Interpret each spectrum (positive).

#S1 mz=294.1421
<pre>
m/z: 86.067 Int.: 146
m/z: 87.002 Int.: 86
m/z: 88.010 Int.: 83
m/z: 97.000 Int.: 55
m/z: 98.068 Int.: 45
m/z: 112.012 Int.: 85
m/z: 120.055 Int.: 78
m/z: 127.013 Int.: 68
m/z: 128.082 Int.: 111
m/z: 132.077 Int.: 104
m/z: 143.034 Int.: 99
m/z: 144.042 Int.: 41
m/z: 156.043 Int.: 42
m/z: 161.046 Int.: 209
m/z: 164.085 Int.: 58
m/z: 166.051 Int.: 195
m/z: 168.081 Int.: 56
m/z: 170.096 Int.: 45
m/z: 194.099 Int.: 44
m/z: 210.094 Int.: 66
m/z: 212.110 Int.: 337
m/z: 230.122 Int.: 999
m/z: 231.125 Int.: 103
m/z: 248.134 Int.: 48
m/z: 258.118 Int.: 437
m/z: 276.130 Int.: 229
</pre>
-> Losses from the precursor: H2O to 276.130. Small ions: 120.055 C6H6N3+. Retention time: 26 s.

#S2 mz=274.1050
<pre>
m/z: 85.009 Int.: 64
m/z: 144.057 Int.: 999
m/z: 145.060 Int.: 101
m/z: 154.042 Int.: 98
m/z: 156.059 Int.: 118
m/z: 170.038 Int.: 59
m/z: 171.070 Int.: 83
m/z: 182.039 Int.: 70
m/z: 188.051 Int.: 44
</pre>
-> Ranked ion formulas (unconfirmed): C11H20N3OS2+, score 0.12. Retention time: 110 s.

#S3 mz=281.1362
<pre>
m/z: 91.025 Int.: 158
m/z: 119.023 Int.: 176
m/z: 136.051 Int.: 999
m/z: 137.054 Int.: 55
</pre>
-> Best ion formula, uncertain: C11H17N6O3+. Retention time: 42 s.

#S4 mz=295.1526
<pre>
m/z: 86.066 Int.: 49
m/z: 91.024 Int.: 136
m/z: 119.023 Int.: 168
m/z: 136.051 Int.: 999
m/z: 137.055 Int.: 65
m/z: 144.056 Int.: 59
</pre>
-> Unknown. Retention time: 84 s.

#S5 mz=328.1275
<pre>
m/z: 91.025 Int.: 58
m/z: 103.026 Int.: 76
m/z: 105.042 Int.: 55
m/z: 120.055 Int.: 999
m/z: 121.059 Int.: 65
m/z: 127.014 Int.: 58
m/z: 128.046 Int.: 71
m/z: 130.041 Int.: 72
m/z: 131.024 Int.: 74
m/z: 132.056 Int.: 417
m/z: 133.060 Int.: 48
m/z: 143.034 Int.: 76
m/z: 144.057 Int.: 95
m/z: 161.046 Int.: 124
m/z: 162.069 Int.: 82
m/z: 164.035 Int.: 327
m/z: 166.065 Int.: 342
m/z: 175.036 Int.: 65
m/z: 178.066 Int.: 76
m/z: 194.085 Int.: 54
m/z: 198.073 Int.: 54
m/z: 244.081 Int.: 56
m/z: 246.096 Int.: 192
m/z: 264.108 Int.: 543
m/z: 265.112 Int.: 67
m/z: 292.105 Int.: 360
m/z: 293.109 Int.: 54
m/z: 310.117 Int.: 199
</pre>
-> Losses from the precursor: H2O to 310.117, 2 H2O to 292.105. Small ions: 120.055 C6H6N3+. Ranked ion formulas (unconfirmed): C15H19N3NaO4+, score 0.09. Retention time: 32 s.

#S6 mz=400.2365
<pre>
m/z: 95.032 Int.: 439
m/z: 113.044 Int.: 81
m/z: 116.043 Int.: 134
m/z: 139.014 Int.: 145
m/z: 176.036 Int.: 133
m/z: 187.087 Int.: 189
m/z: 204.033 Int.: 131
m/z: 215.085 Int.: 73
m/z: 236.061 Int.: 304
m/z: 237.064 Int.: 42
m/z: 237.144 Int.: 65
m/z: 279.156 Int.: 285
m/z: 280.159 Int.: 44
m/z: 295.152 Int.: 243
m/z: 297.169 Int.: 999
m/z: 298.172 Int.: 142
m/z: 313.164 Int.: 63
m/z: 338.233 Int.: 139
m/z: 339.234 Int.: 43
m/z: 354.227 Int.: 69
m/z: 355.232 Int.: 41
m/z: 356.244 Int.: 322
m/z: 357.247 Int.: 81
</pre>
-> Losses from the precursor: CO2 to 356.244. Small ions: 139.014 C5H3N2O3+. Retention time: 55 s.

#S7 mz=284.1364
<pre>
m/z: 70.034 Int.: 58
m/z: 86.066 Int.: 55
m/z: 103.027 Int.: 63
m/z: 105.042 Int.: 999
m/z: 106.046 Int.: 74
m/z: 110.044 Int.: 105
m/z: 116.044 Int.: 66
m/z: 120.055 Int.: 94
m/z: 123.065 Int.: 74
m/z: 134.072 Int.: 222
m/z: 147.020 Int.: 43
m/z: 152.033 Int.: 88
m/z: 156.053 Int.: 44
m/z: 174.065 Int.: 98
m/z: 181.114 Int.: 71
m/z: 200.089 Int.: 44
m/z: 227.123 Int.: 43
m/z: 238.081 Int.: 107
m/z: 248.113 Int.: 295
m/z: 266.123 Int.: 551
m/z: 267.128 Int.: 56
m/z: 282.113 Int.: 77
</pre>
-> Small ions: 120.055 C6H6N3+. Ranked ion formulas (unconfirmed): C11H18N5O4+, score 0.86. The first would be C11H17N5O4 as [M+H]+. Retention time: 55 s.

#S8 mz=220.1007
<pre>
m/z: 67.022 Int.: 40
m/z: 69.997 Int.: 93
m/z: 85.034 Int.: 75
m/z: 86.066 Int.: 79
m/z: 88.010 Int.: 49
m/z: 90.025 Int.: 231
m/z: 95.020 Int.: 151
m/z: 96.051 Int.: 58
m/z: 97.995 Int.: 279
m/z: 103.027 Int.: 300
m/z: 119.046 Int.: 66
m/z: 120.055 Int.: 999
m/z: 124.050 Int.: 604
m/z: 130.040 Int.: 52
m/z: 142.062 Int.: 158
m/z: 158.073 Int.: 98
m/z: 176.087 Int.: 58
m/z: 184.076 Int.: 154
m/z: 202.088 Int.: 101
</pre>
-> No annotation. Retention time: 41 s.

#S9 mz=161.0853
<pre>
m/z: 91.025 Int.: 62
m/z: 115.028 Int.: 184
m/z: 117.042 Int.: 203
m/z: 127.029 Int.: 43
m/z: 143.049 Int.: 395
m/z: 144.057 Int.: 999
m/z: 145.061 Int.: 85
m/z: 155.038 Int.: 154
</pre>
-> Probably not a sample metabolite as such: calcium adduct ion, CaC6H17O2+. Retention time: 72 s.

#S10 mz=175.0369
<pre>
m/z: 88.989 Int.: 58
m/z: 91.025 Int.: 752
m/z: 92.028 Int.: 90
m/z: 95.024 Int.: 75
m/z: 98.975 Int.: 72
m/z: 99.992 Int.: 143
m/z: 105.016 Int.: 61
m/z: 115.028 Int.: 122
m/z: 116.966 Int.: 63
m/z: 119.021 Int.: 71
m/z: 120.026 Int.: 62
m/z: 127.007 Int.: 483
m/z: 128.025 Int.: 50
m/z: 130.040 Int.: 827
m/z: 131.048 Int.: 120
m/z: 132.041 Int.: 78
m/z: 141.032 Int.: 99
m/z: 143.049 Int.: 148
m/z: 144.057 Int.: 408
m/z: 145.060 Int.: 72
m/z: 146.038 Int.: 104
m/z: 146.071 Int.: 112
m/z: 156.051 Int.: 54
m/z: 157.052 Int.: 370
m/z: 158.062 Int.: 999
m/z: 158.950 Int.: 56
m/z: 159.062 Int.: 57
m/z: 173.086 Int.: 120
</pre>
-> Losses from the precursor: CO2 to 131.048. Small ions: 130.040 C7H4N3+, 95.024 C4H3N2O+. Retention time: 85 s.

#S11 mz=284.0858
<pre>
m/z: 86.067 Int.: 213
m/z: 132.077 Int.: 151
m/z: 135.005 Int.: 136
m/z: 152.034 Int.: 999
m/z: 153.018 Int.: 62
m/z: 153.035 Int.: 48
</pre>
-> Ranked ion formulas (unconfirmed): C9H15N3NaO6+, score 0.12. Retention time: 27 s.

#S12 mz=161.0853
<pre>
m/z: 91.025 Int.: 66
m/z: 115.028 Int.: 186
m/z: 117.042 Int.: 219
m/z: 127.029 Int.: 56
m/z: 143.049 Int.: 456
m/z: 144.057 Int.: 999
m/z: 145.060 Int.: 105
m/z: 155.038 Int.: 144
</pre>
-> Probably not a sample metabolite as such: calcium adduct ion, CaC6H17O2+. Retention time: 74 s.

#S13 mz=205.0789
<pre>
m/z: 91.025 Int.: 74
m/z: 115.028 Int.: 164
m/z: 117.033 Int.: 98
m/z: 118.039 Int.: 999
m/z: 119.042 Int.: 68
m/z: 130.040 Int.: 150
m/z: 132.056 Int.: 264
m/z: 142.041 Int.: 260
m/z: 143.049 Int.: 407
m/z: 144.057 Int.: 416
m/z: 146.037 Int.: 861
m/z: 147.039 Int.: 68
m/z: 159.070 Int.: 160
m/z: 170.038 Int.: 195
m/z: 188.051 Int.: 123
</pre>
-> Losses from the precursor: NH3 to 188.051. Retention time: 55 s.

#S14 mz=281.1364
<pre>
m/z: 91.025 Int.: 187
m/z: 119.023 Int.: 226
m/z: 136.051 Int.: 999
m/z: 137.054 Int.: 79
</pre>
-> Best ion formula, uncertain: C11H17N6O3+. Retention time: 39 s.

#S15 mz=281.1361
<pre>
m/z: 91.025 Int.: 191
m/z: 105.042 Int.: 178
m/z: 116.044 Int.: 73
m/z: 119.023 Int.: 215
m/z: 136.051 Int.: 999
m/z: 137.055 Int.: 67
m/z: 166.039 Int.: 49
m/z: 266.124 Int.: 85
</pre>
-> Best ion formula, uncertain: C11H17N6O3+. Retention time: 45 s.

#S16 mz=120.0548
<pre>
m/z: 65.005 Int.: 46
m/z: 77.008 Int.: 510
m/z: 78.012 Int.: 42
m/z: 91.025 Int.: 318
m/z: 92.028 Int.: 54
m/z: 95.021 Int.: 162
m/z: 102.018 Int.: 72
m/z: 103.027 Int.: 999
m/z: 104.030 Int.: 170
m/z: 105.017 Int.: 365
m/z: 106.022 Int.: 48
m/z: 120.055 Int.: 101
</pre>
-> Not annotated. Retention time: 35 s.

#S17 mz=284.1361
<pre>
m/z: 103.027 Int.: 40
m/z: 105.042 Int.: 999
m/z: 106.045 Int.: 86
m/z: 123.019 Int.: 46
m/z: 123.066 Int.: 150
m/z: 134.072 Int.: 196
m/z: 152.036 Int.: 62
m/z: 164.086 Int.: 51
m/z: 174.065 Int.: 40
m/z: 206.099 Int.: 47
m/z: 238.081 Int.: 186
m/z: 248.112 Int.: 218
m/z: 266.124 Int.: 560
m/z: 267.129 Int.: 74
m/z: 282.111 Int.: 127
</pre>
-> Losses from the precursor: H2O to 266.124. Ranked ion formulas (unconfirmed): C10H22NO8+, score 0.27. Retention time: 52 s.

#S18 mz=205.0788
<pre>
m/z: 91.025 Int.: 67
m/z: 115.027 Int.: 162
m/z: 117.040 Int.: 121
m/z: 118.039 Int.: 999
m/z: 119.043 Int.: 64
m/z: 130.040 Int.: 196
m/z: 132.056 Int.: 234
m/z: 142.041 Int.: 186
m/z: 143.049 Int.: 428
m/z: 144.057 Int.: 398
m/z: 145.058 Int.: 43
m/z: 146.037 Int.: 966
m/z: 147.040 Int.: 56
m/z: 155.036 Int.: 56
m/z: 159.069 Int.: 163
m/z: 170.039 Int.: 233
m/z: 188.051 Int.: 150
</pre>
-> Losses from the precursor: NH3 to 188.051. Retention time: 54 s.

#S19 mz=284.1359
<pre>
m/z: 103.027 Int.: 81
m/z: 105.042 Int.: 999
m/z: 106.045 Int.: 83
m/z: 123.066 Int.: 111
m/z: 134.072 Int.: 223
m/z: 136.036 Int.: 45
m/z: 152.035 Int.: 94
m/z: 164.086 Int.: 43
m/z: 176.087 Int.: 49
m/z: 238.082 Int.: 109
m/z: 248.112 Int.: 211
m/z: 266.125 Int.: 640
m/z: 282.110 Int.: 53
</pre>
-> Losses from the precursor: H2O to 266.125. Ranked ion formulas (unconfirmed): C10H22NO8+, score 0.26. Retention time: 50 s.

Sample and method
Species named by the depositors: Several mushrooms species
MS platform: impact HD
Extract: methanol
Setting: wild collected, mushroom festival, rural
Material: mushroom fruiting body tissue
Project: Mount Pisgah Mushrooms 2019 Samples
